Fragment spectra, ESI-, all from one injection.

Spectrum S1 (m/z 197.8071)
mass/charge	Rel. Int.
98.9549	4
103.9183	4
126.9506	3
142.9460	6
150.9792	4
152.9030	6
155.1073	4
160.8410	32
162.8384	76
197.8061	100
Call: Reads as inorganic or metal-containing ion. Confidence 0.80. RT 8.0 min. CE 30.

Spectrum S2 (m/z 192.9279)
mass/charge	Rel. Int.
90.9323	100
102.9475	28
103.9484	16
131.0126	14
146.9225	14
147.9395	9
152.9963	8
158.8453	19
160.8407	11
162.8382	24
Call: Reads as inorganic or metal-containing ion. Confidence 0.80. RT 7.2 min. CE 30.

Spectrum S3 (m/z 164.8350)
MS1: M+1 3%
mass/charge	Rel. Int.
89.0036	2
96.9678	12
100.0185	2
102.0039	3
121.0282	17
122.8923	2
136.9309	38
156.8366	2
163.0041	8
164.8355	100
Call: Reads as inorganic or metal-containing ion. Confidence 0.80. RT 6.9 min. CE 30.

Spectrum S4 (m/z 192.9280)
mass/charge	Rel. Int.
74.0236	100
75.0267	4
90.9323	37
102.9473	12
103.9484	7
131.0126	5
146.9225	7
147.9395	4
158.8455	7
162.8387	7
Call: Reads as inorganic or metal-containing ion. A better scan would help confirm this. Confidence 0.78. RT 6.6 min. CE 30.

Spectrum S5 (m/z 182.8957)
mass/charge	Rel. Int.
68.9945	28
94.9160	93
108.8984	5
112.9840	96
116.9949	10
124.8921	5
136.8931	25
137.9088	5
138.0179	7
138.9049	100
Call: Reads as inorganic or metal-containing ion. Confidence 0.80. RT 8.0 min. CE 30.

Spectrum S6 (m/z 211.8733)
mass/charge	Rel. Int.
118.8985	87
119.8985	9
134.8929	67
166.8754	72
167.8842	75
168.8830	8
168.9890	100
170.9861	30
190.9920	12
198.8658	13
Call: Reads as inorganic or metal-containing ion. Confidence 0.80. RT 6.9 min. CE 30.

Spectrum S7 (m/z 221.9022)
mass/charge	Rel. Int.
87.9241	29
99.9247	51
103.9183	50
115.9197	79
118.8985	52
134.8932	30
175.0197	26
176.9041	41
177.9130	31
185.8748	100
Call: Reads as inorganic or metal-containing ion. Confidence 0.80. RT 8.1 min. CE 30.

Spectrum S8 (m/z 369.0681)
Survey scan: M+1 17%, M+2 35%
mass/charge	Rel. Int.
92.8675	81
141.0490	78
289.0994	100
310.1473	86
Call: Best ion formula, uncertain: C16H18ClN2O4S-. Confidence 0.52. RT 7.7 min. CE 30.
Assigned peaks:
  141.0490 = C6H9N2S-
  289.0994 = C15H17N2O2S-

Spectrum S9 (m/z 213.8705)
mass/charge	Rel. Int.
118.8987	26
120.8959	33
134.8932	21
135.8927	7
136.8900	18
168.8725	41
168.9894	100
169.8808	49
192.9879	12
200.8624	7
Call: Reads as inorganic or metal-containing ion. Confidence 0.80. RT 7.9 min. CE 30.

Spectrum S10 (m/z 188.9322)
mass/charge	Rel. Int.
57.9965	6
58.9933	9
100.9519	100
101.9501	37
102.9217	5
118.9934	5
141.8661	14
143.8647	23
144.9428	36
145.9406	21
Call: Reads as inorganic or metal-containing ion. Confidence 0.80. RT 6.4 min. CE 30.

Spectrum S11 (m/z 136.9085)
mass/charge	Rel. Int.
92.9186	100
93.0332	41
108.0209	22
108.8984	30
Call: Reads as inorganic or metal-containing ion. Confidence 0.80. RT 7.3 min. CE 30.

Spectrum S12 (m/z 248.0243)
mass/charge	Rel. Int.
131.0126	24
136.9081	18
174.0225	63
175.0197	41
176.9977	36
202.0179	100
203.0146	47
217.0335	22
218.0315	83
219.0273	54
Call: Losses from the precursor: CH2O2 to 202.0179, C2H2O3 to 174.0225. RT 7.8 min. CE 30.

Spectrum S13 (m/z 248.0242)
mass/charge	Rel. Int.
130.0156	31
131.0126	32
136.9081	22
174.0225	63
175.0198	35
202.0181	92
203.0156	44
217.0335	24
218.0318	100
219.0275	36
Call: Losses from the precursor: CH2O2 to 202.0181, C2H2O3 to 174.0225. RT 7.1 min. CE 30.

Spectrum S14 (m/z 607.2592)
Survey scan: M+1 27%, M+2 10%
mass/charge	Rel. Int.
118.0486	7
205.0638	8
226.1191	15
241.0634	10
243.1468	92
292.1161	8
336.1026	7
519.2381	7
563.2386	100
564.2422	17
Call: No confident match or formula. RT 6.8 min. CE 30.

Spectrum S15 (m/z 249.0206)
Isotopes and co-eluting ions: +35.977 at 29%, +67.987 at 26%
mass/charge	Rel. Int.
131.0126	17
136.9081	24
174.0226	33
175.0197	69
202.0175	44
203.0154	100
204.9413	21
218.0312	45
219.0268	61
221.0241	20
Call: Losses from the precursor: CO to 221.0241, C2H2O3 to 175.0197. RT 7.6 min. CE 30.

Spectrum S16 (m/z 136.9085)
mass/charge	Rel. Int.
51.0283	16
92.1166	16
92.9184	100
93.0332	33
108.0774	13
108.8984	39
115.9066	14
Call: Reads as inorganic or metal-containing ion. A better scan would help confirm this. Confidence 0.78. RT 6.6 min. CE 30.

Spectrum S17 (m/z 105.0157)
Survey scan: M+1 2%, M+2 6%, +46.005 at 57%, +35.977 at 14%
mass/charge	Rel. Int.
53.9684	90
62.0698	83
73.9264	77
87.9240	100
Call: Reads as inorganic or metal-containing ion. Confidence 0.65. RT 6.9 min. CE 30.

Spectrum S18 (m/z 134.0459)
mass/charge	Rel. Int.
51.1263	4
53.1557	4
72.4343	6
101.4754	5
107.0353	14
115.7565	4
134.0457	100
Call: Best ion formula, uncertain: C4H8NO4-. A better scan would help confirm this. RT 6.8 min. CE 30.

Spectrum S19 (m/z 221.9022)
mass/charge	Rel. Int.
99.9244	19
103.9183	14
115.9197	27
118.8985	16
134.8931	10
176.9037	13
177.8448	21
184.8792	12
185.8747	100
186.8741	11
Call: Reads as inorganic or metal-containing ion. Confidence 0.80. RT 6.4 min. CE 30.

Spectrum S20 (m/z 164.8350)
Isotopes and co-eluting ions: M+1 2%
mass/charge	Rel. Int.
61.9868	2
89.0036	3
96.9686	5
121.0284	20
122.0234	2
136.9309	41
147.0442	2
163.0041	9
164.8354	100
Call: Reads as inorganic or metal-containing ion. Confidence 0.80. RT 6.5 min. CE 30.

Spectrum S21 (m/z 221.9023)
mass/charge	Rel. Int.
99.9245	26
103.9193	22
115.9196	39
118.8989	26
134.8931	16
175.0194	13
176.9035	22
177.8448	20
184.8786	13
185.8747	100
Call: Reads as inorganic or metal-containing ion. Confidence 0.80. RT 7.0 min. CE 30.

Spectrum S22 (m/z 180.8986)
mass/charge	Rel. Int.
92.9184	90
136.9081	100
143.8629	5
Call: Reads as inorganic or metal-containing ion. Confidence 0.80. RT 6.6 min. CE 30.

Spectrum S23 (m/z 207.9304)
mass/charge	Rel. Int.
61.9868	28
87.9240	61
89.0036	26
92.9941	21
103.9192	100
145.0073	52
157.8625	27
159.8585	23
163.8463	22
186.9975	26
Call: Reads as inorganic or metal-containing ion. Confidence 0.80. RT 7.9 min. CE 30.

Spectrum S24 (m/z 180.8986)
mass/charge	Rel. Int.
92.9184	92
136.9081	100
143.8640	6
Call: Reads as inorganic or metal-containing ion. Confidence 0.80. RT 7.1 min. CE 30.

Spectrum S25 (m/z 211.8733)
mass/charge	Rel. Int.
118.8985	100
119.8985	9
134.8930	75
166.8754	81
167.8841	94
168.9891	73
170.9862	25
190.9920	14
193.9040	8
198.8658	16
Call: Reads as inorganic or metal-containing ion. Confidence 0.80. RT 6.5 min. CE 30.

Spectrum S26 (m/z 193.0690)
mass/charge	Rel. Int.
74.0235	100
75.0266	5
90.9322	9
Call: Best ion formula, uncertain: C10H10NO3-. The selected precursor is its M+1 isotope peak. Confidence 0.55. RT 6.7 min. CE 30.

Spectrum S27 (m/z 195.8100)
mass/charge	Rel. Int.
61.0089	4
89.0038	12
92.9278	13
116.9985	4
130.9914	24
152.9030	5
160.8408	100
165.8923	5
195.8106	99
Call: Reads as inorganic or metal-containing ion. A better scan would help confirm this. Confidence 0.78. The spectrum may be mixed. RT 7.1 min. CE 30.

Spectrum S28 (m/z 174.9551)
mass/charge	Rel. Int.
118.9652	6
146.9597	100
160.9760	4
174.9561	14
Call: Reads as inorganic or metal-containing ion. A better scan would help confirm this. Confidence 0.78. RT 7.6 min. CE 30.

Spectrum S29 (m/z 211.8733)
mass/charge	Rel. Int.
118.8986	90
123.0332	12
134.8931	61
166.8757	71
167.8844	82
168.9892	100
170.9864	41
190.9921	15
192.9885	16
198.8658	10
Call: Reads as inorganic or metal-containing ion. Confidence 0.80. RT 8.0 min. CE 30.

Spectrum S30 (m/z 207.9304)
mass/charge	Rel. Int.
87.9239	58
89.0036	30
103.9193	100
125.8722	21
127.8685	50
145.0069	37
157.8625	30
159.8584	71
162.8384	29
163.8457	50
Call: Reads as inorganic or metal-containing ion. Confidence 0.80. RT 6.6 min. CE 30.

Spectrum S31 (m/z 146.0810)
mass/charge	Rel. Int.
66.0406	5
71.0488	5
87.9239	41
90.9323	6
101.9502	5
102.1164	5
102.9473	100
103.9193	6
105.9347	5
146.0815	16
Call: Best ion formula, uncertain: C6H12NO3-. Much of the strong signal is not assigned to this ion. RT 6.4 min. CE 30.

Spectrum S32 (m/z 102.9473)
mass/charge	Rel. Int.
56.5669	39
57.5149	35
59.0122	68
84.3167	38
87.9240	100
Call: Reads as inorganic or metal-containing ion. A better scan would help confirm this. Confidence 0.78. RT 7.9 min. CE 30.

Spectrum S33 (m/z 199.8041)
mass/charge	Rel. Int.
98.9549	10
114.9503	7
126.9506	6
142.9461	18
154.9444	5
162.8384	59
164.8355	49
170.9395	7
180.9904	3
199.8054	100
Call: Reads as inorganic or metal-containing ion. Confidence 0.80. RT 7.1 min. CE 30.

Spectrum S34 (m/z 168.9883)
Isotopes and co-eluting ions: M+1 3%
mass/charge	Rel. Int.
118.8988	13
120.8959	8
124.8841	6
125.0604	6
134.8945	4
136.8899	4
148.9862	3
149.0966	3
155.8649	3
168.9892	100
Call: Reads as inorganic or metal-containing ion. Confidence 0.80. RT 7.7 min. CE 30.

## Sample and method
Organism or sample type: Homo sapiens
Instrument: Agilent 6545 QTOF
Sample metadata: genotype: control (empty vector); material: breast cancer cells; extract: 80% methanol; strain: MDA-MB-231; chromatography: Reversed phase; Agilent InfityLab Poroshell 120 SB-C18 (100 x 2.1mm, 2.7um)
Title: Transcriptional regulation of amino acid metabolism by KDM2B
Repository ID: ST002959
